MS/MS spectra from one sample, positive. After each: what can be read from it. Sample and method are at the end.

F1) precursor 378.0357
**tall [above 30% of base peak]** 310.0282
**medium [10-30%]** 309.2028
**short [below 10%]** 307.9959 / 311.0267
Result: Reads as inorganic or metal-containing ion. A better scan would help confirm this. Eluted at 48.3 min. Energy setting: 35.

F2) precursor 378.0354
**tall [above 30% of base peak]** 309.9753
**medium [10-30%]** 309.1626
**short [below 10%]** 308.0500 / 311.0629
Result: Reads as inorganic or metal-containing ion. A better scan would help confirm this. Eluted at 48.1 min. Energy setting: 35.

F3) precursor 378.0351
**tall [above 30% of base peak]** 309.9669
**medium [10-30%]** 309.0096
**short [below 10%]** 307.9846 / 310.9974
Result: Reads as inorganic or metal-containing ion. Eluted at 47.8 min. Energy setting: 35.

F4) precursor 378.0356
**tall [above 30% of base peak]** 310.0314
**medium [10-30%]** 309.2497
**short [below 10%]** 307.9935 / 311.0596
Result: Reads as inorganic or metal-containing ion. A better scan would help confirm this. Eluted at 48.1 min. Energy setting: 35.

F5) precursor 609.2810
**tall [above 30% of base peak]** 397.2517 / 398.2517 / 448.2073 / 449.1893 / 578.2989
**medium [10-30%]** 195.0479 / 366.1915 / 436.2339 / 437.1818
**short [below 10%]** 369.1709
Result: [M+H]+ of C33H40N2O9; best candidate, uncertain: Reserpine, COC(=O)C1C2CC3c4[nH]c5cc(OC)ccc5c4CCN3CC2CC(OC(=O)c2cc(OC)c(OC)c(OC)c2)C1OC. A better scan would help confirm this. Eluted at 48.1 min. Energy setting: 35.
Structure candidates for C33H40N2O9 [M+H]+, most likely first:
  Reserpine, COC(=O)C1C2CC3c4[nH]c5cc(OC)ccc5c4CCN3CC2CC(OC(=O)c2cc(OC)c(OC)c(OC)c2)C1OC, p=53%
  Methoserpidine, COC(=O)C1C2CC3c4[nH]c5ccc(OC)cc5c4CCN3CC2CC(OC(=O)c2cc(OC)c(OC)c(OC)c2)C1OC, p=15%
  something else, p=32%

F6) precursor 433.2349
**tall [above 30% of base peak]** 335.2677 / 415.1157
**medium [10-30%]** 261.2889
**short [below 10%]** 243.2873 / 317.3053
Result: Tentative composition C21H38O7P+. A better scan would help confirm this. Some main peaks are unassigned, so the spectrum may be mixed. Eluted at 47.8 min. Energy setting: 35.

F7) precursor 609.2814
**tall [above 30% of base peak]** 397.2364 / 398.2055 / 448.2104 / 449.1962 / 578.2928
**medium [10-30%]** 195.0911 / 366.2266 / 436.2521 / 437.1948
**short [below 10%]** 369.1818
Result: [M+H]+ of C33H40N2O9; best candidate, uncertain: Reserpine, COC(=O)C1C2CC3c4[nH]c5cc(OC)ccc5c4CCN3CC2CC(OC(=O)c2cc(OC)c(OC)c(OC)c2)C1OC. A better scan would help confirm this. Eluted at 48.3 min. Energy setting: 35.
Structure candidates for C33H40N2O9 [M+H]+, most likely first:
  Reserpine, COC(=O)C1C2CC3c4[nH]c5cc(OC)ccc5c4CCN3CC2CC(OC(=O)c2cc(OC)c(OC)c(OC)c2)C1OC, p=52%
  something else, p=48%

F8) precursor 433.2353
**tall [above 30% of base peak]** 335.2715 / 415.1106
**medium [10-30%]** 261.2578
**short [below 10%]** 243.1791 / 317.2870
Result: Tentative composition C21H38O7P+. A better scan would help confirm this. Some main peaks are unassigned, so the spectrum may be mixed. Eluted at 47.9 min. Energy setting: 35.

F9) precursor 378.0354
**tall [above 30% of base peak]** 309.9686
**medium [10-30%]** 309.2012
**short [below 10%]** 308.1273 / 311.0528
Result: Reads as inorganic or metal-containing ion. A better scan would help confirm this. Eluted at 47.9 min. Energy setting: 35.

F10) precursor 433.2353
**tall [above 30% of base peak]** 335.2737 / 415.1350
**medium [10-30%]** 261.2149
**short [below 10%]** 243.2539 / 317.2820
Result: Tentative composition C21H38O7P+. A better scan would help confirm this. Some main peaks are unassigned, so the spectrum may be mixed. Eluted at 47.9 min. Energy setting: 35.

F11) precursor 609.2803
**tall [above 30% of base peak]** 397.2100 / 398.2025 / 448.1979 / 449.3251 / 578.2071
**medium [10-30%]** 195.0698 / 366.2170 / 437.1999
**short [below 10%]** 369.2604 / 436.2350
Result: Tentative composition C33H41N2O9+. Eluted at 48.2 min. Energy setting: 35.

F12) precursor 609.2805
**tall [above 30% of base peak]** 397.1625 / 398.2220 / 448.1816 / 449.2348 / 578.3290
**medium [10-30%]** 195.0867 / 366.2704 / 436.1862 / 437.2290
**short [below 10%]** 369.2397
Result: [M+H]+ of C33H40N2O9; best candidate, uncertain: Reserpine, COC(=O)C1C2CC3c4[nH]c5cc(OC)ccc5c4CCN3CC2CC(OC(=O)c2cc(OC)c(OC)c(OC)c2)C1OC. A better scan would help confirm this. Eluted at 48.1 min. Energy setting: 35.
Structure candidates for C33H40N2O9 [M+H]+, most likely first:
  Reserpine, COC(=O)C1C2CC3c4[nH]c5cc(OC)ccc5c4CCN3CC2CC(OC(=O)c2cc(OC)c(OC)c(OC)c2)C1OC, p=52%
  Methoserpidine, COC(=O)C1C2CC3c4[nH]c5ccc(OC)cc5c4CCN3CC2CC(OC(=O)c2cc(OC)c(OC)c(OC)c2)C1OC, p=14%
  something else, p=34%

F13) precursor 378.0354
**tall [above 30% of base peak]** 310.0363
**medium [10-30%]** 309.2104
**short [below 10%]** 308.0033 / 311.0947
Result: Reads as inorganic or metal-containing ion. A better scan would help confirm this. Eluted at 48.0 min. Energy setting: 35.

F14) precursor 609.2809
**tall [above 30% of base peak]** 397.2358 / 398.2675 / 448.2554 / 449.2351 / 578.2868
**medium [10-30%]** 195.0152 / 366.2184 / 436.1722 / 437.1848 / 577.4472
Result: [M+H]+ of C33H40N2O9; best candidate, uncertain: Reserpine, COC(=O)C1C2CC3c4[nH]c5cc(OC)ccc5c4CCN3CC2CC(OC(=O)c2cc(OC)c(OC)c(OC)c2)C1OC. A better scan would help confirm this. Eluted at 47.9 min. Energy setting: 35.
Structure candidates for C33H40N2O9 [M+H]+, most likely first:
  Reserpine, COC(=O)C1C2CC3c4[nH]c5cc(OC)ccc5c4CCN3CC2CC(OC(=O)c2cc(OC)c(OC)c(OC)c2)C1OC, p=53%
  Methoserpidine, COC(=O)C1C2CC3c4[nH]c5ccc(OC)cc5c4CCN3CC2CC(OC(=O)c2cc(OC)c(OC)c(OC)c2)C1OC, p=15%
  something else, p=32%

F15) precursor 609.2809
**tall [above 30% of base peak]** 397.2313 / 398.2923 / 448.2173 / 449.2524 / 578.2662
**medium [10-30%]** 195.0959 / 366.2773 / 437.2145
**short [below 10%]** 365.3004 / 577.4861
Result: Tentative composition C33H41N2O9+. A better scan would help confirm this. Eluted at 48.0 min. Energy setting: 35.

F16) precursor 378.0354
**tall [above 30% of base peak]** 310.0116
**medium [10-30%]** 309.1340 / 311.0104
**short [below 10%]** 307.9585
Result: Reads as inorganic or metal-containing ion. A better scan would help confirm this. Eluted at 48.0 min. Energy setting: 35.

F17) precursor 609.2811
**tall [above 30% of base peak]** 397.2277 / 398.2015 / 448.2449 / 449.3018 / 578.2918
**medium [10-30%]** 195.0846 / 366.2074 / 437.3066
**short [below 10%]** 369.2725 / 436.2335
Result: [M+H]+ of C33H40N2O9; best candidate, uncertain: Reserpine, COC(=O)C1C2CC3c4[nH]c5cc(OC)ccc5c4CCN3CC2CC(OC(=O)c2cc(OC)c(OC)c(OC)c2)C1OC. A better scan would help confirm this. Eluted at 48.1 min. Energy setting: 35.
Structure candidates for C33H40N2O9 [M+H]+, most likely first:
  Reserpine, COC(=O)C1C2CC3c4[nH]c5cc(OC)ccc5c4CCN3CC2CC(OC(=O)c2cc(OC)c(OC)c(OC)c2)C1OC, p=58%
  Methoserpidine, COC(=O)C1C2CC3c4[nH]c5ccc(OC)cc5c4CCN3CC2CC(OC(=O)c2cc(OC)c(OC)c(OC)c2)C1OC, p=11%
  something else, p=31%

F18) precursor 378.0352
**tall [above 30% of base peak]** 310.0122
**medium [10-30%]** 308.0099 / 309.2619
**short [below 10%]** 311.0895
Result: Reads as inorganic or metal-containing ion. A better scan would help confirm this. Eluted at 48.0 min. Energy setting: 35.

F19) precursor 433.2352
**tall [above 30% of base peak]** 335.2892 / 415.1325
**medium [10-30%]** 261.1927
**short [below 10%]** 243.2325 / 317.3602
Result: Tentative composition C21H38O7P+. A better scan would help confirm this. Some main peaks are unassigned, so the spectrum may be mixed. Eluted at 47.9 min. Energy setting: 35.

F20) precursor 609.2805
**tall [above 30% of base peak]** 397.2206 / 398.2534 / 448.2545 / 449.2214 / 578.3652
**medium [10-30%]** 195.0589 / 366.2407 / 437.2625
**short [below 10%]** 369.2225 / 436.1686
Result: Tentative composition C33H41N2O9+. A better scan would help confirm this. Eluted at 48.3 min. Energy setting: 35.

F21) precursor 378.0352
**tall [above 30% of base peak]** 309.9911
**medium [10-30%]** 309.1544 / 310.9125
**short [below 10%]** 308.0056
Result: Reads as inorganic or metal-containing ion. A better scan would help confirm this. Eluted at 47.8 min. Energy setting: 35.

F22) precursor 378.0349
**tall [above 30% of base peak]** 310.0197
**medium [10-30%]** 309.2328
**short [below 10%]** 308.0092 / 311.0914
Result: Reads as inorganic or metal-containing ion. A better scan would help confirm this. Eluted at 48.2 min. Energy setting: 35.

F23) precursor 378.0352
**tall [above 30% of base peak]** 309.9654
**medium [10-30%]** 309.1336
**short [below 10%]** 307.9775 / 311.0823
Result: Reads as inorganic or metal-containing ion. A better scan would help confirm this. Eluted at 47.9 min. Energy setting: 35.

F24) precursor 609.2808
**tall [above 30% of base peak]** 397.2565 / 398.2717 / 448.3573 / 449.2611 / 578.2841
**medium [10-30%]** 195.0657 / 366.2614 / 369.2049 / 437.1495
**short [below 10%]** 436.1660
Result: [M+H]+ of C33H40N2O9; best candidate, uncertain: Reserpine, COC(=O)C1C2CC3c4[nH]c5cc(OC)ccc5c4CCN3CC2CC(OC(=O)c2cc(OC)c(OC)c(OC)c2)C1OC. A better scan would help confirm this. Eluted at 48.0 min. Energy setting: 35.
Structure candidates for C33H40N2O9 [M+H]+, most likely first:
  Reserpine, COC(=O)C1C2CC3c4[nH]c5cc(OC)ccc5c4CCN3CC2CC(OC(=O)c2cc(OC)c(OC)c(OC)c2)C1OC, p=58%
  Methoserpidine, COC(=O)C1C2CC3c4[nH]c5ccc(OC)cc5c4CCN3CC2CC(OC(=O)c2cc(OC)c(OC)c(OC)c2)C1OC, p=11%
  something else, p=31%

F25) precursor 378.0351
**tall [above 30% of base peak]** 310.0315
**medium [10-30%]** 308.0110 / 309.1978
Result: Reads as inorganic or metal-containing ion. A better scan would help confirm this. Eluted at 48.1 min. Energy setting: 35.

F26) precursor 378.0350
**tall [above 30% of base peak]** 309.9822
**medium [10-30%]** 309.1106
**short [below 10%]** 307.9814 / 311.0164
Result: Reads as inorganic or metal-containing ion. Eluted at 48.2 min. Energy setting: 35.

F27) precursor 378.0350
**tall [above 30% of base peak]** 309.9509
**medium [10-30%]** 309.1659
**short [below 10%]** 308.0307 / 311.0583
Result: Reads as inorganic or metal-containing ion. Eluted at 48.3 min. Energy setting: 35.

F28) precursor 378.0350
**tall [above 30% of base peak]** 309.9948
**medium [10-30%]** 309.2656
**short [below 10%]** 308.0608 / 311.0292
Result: Reads as inorganic or metal-containing ion. A better scan would help confirm this. Eluted at 48.2 min. Energy setting: 35.

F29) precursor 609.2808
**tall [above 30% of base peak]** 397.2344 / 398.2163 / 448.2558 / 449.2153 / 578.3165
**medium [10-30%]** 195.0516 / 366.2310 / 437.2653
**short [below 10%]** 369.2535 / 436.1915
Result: [M+H]+ of C33H40N2O9; best candidate, uncertain: Reserpine, COC(=O)C1C2CC3c4[nH]c5cc(OC)ccc5c4CCN3CC2CC(OC(=O)c2cc(OC)c(OC)c(OC)c2)C1OC. A better scan would help confirm this. Eluted at 48.0 min. Energy setting: 35.
Structure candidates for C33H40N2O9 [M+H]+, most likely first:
  Reserpine, COC(=O)C1C2CC3c4[nH]c5cc(OC)ccc5c4CCN3CC2CC(OC(=O)c2cc(OC)c(OC)c(OC)c2)C1OC, p=52%
  Methoserpidine, COC(=O)C1C2CC3c4[nH]c5ccc(OC)cc5c4CCN3CC2CC(OC(=O)c2cc(OC)c(OC)c(OC)c2)C1OC, p=14%
  something else, p=34%

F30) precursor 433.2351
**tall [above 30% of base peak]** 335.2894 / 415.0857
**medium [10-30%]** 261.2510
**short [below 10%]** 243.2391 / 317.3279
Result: Tentative composition C21H38O7P+. A better scan would help confirm this. Some main peaks are unassigned, so the spectrum may be mixed. Eluted at 47.8 min. Energy setting: 35.

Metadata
Listed for the study as a whole: Jatropha curcas, blank sample
Acquired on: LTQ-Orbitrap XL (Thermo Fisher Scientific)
This injection: organism: Jatropha curcas; dev stage: stage 3; tissue: fruit; isolate: KDRI2022_SE15_JC0003
Data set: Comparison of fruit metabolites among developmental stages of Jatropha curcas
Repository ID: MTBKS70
